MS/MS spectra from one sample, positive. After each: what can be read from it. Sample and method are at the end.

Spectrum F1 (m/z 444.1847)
strong (>30%): 427.1165 409.1492 409.1079 391.1358 [C20H23O8+ (2 H2O + NH3 lost)] 381.1523 [C19H25O8+ (CH5NO2 lost)] 373.1258 [C20H21O7+ (H9NO3 lost)] 363.1425 [C19H23O7+ (CH7NO3 lost)] 345.1299 303.1206 [C17H19O5+] 299.1266 [C18H19O4+] 285.1098
medium (5-30%): 427.1626 391.1754 391.0974 381.1147 363.1039 349.1264 [C18H21O7+ (C2H9NO3 lost)] 345.1695 335.1104 [C17H19O7+] 331.1525 [C19H23O5+] 331.1157 [C18H19O6+] 321.1320 [C17H21O6+] 317.1374 [C18H21O5+] 317.1029 289.1061 275.1261 [C16H19O4+] 243.1009 [C15H15O3+] 229.1208 [C15H17O2+] 227.1054 [C15H15O2+] 217.0842 [C13H13O3+] 215.1069 205.0853 [C12H13O3+] 201.0898 [C13H13O2+] 157.1005 [C12H13+] 135.0793 [C9H11O+] 109.0643 [C7H9O+]
C20H30NO10+; most likely C20H26O10 as [M+NH4]+. No structure assigned. A better scan would help confirm this. (p = 0.92). Observed at 270 s.

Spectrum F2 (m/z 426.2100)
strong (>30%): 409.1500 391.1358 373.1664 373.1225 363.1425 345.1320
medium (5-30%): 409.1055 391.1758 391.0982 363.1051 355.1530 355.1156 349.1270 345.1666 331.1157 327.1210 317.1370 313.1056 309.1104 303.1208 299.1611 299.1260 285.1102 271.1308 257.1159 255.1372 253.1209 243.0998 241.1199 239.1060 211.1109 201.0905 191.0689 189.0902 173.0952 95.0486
C21H32NO8+; most likely C21H28O8 as [M+NH4]+. No structure assigned. Observed at 258 s.

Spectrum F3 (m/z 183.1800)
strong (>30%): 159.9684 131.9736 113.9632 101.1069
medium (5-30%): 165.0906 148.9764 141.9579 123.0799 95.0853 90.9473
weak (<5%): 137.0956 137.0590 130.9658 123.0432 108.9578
No formula scored well. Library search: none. Observed at 257 s.

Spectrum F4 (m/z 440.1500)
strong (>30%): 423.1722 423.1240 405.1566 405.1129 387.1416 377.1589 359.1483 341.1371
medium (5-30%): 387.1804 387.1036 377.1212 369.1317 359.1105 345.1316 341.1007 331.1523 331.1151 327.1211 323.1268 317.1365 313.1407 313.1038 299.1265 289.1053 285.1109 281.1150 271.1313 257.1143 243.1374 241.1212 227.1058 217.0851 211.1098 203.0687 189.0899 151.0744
Losses from the precursor: NH3 to 423.1240, H2O + NH3 to 405.1129. No formula scored well. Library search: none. Observed at 253 s.

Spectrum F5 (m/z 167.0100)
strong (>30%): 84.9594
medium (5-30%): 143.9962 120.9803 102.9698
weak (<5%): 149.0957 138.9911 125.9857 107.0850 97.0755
Probably not a sample metabolite as such: calcium adduct ion, CaC3H8N2O2Na+. (p = 0.86). Observed at 273 s.

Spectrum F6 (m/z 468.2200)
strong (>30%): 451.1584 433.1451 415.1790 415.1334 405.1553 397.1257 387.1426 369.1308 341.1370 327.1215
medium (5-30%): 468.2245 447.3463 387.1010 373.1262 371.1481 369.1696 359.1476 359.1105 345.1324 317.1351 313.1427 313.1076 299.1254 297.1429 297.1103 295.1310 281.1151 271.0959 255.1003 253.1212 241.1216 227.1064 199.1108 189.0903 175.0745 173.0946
Best ion formula, uncertain: C23H34NO9+. A better scan would help confirm this. Observed at 264 s.

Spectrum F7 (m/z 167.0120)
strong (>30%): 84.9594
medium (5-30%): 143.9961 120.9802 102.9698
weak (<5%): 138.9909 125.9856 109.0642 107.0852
Likely inorganic or metal-containing ion. (p = 0.80). Observed at 249 s.

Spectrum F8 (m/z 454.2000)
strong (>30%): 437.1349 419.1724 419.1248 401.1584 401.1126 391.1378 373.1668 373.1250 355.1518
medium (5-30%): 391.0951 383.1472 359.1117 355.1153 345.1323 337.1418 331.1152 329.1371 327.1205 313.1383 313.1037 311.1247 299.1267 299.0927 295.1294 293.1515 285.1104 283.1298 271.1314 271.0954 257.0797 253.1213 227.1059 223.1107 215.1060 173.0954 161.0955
Likely metal adduct ion. (p = 0.56). Observed at 254 s.

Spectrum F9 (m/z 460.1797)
strong (>30%): 460.1787 [C20H30NO11+ precursor] 442.1722 425.1451 407.1268 379.1365 [C19H23O8+ (CH7NO3 lost)]
medium (5-30%): 443.1561 419.1274 397.1484 [C19H25O9+ (CH5NO2 lost)] 389.1607 365.1211 [C18H21O8+ (C2H9NO3 lost)] 361.1255 [C19H21O7+ (CH9NO4 lost)] 347.1118 [C18H19O7+] 319.1166 [C17H19O6+] 301.1059 [C17H17O5+] 273.1105 259.0932 249.0732 205.0851 [C12H13O3+] 203.1049 [C13H15O2+] 203.0696 [C12H11O3+] 189.0901 [C12H13O2+] 179.0698 [C10H11O3+] 177.0899 [C11H13O2+] 175.0745 [C11H11O2+] 165.0903 [C10H13O2+] 163.0737 [C10H11O2+] 161.0952 [C11H13O+] 161.0588 [C10H9O2+] 147.0800 [C10H11O+] 137.0593 [C8H9O2+] 135.0796 [C9H11O+] 125.0595 [C7H9O2+] 123.0798 [C8H11O+] 109.0642 [C7H9O+] 103.0381 [C4H7O3+] 97.0642 [C6H9O+]
Best ion formula, uncertain: C20H30NO11+. (p = 0.81). Observed at 261 s.

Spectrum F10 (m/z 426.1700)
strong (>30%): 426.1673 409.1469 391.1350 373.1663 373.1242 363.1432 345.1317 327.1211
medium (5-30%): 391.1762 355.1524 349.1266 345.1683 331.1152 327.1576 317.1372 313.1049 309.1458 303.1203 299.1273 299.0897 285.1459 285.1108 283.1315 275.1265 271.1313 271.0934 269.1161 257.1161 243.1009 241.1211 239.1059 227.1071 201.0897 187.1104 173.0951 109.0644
Fragments with one fitting formula: 109.0644 C7H9O+. No formula scored well. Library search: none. Observed at 268 s.

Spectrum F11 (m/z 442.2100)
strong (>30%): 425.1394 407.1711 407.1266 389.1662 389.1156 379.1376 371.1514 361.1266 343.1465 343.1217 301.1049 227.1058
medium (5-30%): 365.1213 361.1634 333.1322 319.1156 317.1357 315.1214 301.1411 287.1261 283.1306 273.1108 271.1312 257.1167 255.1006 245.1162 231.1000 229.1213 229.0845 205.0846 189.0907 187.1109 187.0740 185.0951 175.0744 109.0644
Probably not a sample metabolite as such: calcium adduct ion, CaC17H39N2O6Cl+. (p = 0.62). Observed at 257 s.

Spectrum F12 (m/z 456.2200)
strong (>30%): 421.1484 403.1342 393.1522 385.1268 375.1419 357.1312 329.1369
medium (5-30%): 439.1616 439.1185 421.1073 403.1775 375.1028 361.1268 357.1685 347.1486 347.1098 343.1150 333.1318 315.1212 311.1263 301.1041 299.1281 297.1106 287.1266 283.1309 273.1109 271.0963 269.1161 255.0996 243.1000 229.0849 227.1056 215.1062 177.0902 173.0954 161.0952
C22H34NO9+; most likely C22H30O9 as [M+NH4]+. No structure assigned. Observed at 264 s.

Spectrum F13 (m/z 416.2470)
strong (>30%): 117.0541 [C5H9O3+] 89.0594 [C4H9O2+]
medium (5-30%): 399.2200 [C17H35O10+ (NH3 lost)] 381.1585 381.1123 363.1429 353.1219 335.1430 335.1130 317.1366 161.0803 [C7H13O4+] 133.0853 [C6H13O3+]
weak (<5%): 399.1257 363.1044 353.1588 345.1321 321.1315 317.1003 307.1152 303.1208 303.0844 293.0996 289.1050 275.1262 275.0933 257.1163 247.0952 243.1011 205.0846 201.0896 191.0689 189.0909 173.0948 163.0742 109.0646 87.0438
Tentatively COC(=O)COCCOCCOCCOCCOCCOCCOCCO or a related isomer (C17H34O10, [M+NH4]+). Likely class: Carboxylic acids and derivatives. (p = 0.52). Observed at 260 s.
Possible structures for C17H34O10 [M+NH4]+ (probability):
- COC(=O)COCCOCCOCCOCCOCCOCCOCCO (0.38)
- something else (0.62)

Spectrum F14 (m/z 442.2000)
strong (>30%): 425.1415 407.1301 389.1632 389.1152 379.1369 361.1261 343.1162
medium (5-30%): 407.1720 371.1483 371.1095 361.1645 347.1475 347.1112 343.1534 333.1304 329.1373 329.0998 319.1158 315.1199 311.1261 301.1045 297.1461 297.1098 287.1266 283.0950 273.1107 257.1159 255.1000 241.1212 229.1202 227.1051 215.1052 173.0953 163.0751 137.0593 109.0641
Likely metal adduct ion. (p = 0.55). Observed at 251 s.

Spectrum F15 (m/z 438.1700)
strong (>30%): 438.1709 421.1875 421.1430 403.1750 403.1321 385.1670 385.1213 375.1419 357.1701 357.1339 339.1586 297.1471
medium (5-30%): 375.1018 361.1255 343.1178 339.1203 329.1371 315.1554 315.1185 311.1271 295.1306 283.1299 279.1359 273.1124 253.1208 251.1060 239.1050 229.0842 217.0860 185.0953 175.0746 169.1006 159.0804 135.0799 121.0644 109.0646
Best ion formula, uncertain: C19H29NNaO9+. Another ion of the same compound would help confirm this. Observed at 272 s.

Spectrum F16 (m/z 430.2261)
strong (>30%): 117.0541 [C5H9O3+ from *CCOCC(=O)OC] 103.0385 [C4H7O3+]
medium (5-30%): 161.0802 [C7H13O4+ from *CCOCCOCC(=O)OC] 103.0749 [C5H11O2+]
weak (<5%): 430.2234 [C17H36NO11+ precursor] 413.2009 395.1696 395.1279 377.1626 377.1159 367.1352 359.1460 355.1963 349.1264 331.1518 331.1159 303.1204 249.1318 235.1166 207.1214 191.0906 147.1011 147.0645 [C6H11O4+] 133.0853 131.0699 121.0851 89.0595 87.0438 [C4H7O2+]
Likely COC(=O)COCCOCCOCCOCCOCCOCCOCC(=O)O (C17H32O11, [M+NH4]+). Likely class: Carboxylic acids and derivatives. (p = 0.74). Observed at 265 s.
Possible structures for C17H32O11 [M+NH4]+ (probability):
- COC(=O)COCCOCCOCCOCCOCCOCCOCC(=O)O (0.74)
- something else (0.26)

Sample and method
Source given for the study: environmental samples
Mass spectrometer: Q Exactive
Material: soil dissolved organic matter
Setting: Amazon rain-forest soil
Extract: solid phase extraction (PPL), methanol
Method: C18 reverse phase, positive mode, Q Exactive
Project: Soil DOM
